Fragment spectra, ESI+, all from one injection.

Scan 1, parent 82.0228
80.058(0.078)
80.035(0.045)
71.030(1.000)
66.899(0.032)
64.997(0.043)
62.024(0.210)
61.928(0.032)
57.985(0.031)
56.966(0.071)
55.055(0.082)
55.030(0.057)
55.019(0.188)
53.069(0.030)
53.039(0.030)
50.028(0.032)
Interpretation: No annotation. Retention 26 s.

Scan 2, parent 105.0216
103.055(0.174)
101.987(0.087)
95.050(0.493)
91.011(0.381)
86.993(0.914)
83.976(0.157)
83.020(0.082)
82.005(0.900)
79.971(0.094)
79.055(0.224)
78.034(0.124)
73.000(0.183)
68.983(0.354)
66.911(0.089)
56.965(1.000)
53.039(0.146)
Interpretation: Not annotated. Retention 1 s.

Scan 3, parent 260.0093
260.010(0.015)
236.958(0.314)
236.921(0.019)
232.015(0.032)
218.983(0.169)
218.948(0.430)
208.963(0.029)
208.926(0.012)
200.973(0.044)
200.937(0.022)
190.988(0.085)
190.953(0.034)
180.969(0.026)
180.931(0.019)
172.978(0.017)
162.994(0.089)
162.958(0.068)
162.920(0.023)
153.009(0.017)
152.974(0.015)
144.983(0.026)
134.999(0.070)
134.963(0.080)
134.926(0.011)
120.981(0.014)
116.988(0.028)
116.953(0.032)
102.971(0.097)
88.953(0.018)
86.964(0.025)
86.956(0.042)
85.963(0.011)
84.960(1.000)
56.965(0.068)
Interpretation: Likely inorganic or metal-containing ion. Retention 94 s.

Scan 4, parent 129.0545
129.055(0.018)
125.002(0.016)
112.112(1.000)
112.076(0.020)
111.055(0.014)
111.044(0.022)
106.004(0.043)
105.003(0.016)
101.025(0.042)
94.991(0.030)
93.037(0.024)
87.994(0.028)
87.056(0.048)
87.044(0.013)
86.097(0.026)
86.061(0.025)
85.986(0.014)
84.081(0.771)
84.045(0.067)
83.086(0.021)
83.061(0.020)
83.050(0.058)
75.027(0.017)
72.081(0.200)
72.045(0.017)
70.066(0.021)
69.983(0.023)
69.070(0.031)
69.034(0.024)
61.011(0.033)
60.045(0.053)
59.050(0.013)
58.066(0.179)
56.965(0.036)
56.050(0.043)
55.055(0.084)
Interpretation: By mass alone: 84.045 C4H6NO+, 83.050 C5H7O+, 55.055 C4H7+. Retention 76 s.

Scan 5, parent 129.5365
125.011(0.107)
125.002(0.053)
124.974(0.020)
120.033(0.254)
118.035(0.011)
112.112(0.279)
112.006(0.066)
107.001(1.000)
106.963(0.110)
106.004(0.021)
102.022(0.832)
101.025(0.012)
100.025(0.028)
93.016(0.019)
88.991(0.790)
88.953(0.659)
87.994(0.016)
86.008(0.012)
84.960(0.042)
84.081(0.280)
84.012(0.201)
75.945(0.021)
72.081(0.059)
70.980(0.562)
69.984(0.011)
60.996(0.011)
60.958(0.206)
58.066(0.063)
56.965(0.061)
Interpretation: No annotation. Retention 90 s.

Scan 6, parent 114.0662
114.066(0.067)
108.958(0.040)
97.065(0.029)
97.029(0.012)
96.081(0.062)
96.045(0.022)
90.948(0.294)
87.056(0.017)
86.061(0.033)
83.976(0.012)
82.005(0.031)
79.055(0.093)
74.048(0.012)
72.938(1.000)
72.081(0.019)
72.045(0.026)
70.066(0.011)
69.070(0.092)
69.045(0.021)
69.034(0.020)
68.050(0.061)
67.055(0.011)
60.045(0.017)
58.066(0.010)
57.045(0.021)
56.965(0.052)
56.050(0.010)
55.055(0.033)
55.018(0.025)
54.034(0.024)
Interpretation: Ion formula probably C4H8N3O+. Some main peaks are unassigned, so the spectrum may be mixed. Retention 76 s.

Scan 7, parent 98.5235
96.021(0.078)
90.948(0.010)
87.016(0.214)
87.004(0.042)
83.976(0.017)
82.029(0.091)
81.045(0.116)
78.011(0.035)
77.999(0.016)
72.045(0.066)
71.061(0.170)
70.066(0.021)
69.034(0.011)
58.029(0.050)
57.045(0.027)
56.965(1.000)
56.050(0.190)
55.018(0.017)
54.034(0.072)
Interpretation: No confident match or formula. Retention 86 s.

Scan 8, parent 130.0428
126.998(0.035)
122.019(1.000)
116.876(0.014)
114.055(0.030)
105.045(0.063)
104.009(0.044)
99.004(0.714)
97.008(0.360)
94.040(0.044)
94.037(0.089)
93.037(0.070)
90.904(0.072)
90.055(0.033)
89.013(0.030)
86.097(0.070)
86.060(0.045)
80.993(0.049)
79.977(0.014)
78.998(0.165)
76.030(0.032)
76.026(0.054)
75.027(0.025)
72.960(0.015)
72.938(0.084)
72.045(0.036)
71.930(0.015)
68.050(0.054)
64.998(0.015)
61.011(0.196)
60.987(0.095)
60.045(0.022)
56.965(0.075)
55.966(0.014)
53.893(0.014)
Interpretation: By mass alone: 68.050 C4H6N+. Retention 72 s.

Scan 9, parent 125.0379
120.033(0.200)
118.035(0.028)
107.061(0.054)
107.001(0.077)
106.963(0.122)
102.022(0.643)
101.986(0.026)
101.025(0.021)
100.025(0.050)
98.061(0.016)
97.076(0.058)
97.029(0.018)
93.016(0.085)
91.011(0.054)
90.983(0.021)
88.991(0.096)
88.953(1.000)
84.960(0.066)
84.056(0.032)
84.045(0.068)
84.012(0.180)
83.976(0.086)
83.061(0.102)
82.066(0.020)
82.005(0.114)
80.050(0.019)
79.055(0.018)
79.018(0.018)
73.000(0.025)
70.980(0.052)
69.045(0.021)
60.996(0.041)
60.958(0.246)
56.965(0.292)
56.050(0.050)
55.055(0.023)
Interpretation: Not annotated. Retention 90 s.

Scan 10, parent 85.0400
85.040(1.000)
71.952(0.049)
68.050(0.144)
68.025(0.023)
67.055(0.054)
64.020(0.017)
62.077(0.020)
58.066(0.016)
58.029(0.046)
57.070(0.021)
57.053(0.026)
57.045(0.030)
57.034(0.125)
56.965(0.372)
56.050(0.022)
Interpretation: Precursor loses HCN to 58.029. By mass alone: 58.029 C2H4NO+, 57.045 C2H5N2+, 57.034 C3H5O+. Retention 57 s.

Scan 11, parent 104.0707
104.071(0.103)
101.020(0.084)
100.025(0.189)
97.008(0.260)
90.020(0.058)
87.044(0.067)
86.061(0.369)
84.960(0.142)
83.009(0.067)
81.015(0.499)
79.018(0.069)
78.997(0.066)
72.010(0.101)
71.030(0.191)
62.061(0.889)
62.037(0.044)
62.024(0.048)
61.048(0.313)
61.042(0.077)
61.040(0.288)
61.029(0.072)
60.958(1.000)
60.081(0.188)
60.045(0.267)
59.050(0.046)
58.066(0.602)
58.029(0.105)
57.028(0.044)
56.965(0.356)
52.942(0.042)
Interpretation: Likely formula C4H9NO2 ([M+H]+, ion C4H10NO2+). Some main peaks are unassigned, so the spectrum may be mixed. Retention 78 s.

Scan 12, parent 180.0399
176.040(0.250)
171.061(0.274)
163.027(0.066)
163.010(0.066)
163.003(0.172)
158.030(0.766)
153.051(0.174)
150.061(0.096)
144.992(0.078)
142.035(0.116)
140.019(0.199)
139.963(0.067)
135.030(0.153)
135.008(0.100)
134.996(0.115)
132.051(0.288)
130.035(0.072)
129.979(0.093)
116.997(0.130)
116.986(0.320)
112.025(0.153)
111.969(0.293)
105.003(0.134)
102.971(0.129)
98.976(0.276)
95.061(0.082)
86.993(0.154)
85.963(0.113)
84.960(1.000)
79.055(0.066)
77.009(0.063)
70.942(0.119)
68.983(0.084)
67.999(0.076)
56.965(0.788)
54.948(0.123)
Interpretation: By mass alone: 135.030 C5H3N4O+. Retention 89 s.

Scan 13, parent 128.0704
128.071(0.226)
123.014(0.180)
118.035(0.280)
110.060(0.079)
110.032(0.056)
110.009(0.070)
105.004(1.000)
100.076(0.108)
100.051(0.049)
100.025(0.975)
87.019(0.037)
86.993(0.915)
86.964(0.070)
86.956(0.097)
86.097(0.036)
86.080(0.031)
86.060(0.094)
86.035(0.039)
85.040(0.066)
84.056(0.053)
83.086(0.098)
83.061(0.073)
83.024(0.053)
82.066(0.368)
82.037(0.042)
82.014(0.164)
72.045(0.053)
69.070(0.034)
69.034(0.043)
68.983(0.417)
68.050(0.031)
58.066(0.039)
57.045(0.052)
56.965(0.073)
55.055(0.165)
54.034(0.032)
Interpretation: Ion formula probably C6H10NO2+. Some main peaks are unassigned, so the spectrum may be mixed. Retention 49 s.

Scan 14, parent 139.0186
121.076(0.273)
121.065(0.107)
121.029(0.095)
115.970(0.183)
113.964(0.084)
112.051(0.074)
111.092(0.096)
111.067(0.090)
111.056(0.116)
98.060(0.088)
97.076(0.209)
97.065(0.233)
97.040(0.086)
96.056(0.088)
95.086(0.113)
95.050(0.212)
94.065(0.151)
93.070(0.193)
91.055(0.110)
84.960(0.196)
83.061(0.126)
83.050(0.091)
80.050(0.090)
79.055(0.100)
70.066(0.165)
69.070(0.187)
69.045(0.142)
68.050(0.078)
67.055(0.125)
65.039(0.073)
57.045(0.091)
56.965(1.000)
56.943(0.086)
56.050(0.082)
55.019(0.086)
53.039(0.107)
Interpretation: By mass alone: 65.039 C5H5+, 57.045 C2H5N2+. Retention 30 s.

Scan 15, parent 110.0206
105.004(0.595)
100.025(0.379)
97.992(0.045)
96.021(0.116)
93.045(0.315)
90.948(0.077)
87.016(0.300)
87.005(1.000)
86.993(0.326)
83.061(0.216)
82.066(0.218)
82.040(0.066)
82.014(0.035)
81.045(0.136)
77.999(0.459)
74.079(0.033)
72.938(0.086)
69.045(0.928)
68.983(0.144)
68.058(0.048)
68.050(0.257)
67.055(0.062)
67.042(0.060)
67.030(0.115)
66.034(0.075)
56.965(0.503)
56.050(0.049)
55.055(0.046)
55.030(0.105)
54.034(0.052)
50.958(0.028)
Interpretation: By mass alone: 54.034 C3H4N+. Retention 2 s.

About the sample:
Organism: Arabidopsis thaliana
Instrument: Q Exactive
Preparation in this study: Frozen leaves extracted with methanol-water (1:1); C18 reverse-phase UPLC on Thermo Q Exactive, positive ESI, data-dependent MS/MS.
Sample: setting: ambient light; time: 0 h after wounding; extract: methanol-water (1:1); treatment: wounding; method: C18 reverse phase, positive ESI, Q Exactive; material: leaves; genotype: wild type (Col)
Dataset: Athaliana WT mutant 0-6h positive mode
